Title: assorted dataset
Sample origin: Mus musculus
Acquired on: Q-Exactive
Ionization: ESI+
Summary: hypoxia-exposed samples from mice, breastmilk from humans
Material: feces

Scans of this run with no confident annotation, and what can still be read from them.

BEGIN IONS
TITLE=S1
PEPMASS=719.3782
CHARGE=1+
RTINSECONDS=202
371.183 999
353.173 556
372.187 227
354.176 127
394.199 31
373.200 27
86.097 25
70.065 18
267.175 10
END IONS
Best ion formula, uncertain: C40H56NaO10+. Likely class: Prenol lipids.
Peak formulas, by exact mass: 371.183 = C20H28NaO5+; 353.173 = C20H26NaO4+

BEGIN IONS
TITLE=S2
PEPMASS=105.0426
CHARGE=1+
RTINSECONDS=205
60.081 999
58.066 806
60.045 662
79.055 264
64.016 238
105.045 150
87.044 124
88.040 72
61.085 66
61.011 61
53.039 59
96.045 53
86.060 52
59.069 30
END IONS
Composition C4H6N2Na+; not identified further. This ion alone may not settle the call.

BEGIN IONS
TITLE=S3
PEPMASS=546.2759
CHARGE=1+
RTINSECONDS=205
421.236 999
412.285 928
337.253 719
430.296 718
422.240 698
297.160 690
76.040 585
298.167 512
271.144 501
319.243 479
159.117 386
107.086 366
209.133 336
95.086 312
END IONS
By mass alone: 159.117 C12H15+, 107.086 C8H11+, 95.086 C7H11+, 76.040 C2H6NO2+.

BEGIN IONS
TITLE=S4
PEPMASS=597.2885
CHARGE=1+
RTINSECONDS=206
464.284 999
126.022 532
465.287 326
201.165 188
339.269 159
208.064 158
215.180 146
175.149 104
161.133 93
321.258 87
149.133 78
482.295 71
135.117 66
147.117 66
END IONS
Composition C26H49N2O9S2+; not identified further.

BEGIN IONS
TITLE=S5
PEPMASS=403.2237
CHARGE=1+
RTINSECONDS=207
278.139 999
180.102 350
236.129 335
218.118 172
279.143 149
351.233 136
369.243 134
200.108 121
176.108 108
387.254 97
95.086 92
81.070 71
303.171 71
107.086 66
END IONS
C22H31N2O5+; most likely C22H30N2O5 as [M+H]+. No structure assigned. This ion alone may not settle the call.
Peak formulas, by exact mass: 303.171 = C17H23N2O3+; 278.139 = C15H20NO4+; 236.129 = C13H18NO3+; 218.118 = C13H16NO2+; 200.108 = C13H14NO+; 180.102 = C10H14NO2+; 176.108 = C11H14NO+; 107.086 = C8H11+; 95.086 = C7H11+; 81.070 = C6H9+

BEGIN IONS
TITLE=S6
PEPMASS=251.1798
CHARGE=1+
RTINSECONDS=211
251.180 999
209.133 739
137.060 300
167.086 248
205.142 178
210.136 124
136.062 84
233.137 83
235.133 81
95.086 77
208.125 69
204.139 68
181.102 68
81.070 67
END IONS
Composition C19H23+; not identified further. This scan alone may not settle the call.
Peak formulas, by exact mass: 251.180 = C19H23+ precursor; 209.133 = C16H17+ loss of C3H6; 181.102 = C14H13+ loss of C5H10; 167.086 = C13H11+ loss of C6H12; 95.086 = C7H11+; 81.070 = C6H9+

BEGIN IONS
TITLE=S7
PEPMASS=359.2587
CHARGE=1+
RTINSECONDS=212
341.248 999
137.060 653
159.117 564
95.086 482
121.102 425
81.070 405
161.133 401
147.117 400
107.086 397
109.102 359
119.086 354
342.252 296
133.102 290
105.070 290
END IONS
Neutral losses: H2O to 341.248. By mass alone: 161.133 C12H17+, 159.117 C12H15+, 147.117 C11H15+, 137.060 C8H9O2+, 133.102 C10H13+, 121.102 C9H13+, 119.086 C9H11+, 109.102 C8H13+, 107.086 C8H11+, 105.070 C8H9+, 95.086 C7H11+, 81.070 C6H9+.

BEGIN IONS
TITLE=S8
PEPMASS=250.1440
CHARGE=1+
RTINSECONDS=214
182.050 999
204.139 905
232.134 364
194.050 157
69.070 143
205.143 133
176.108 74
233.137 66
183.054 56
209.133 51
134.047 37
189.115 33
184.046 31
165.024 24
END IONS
Composition C14H20NO3+; not identified further.
Peak formulas, by exact mass: 232.134 = C14H18NO2+ loss of H2O; 204.139 = C13H18NO+ loss of CH2O2; 176.108 = C11H14NO+ loss of C3H6O2; 69.070 = C5H9+
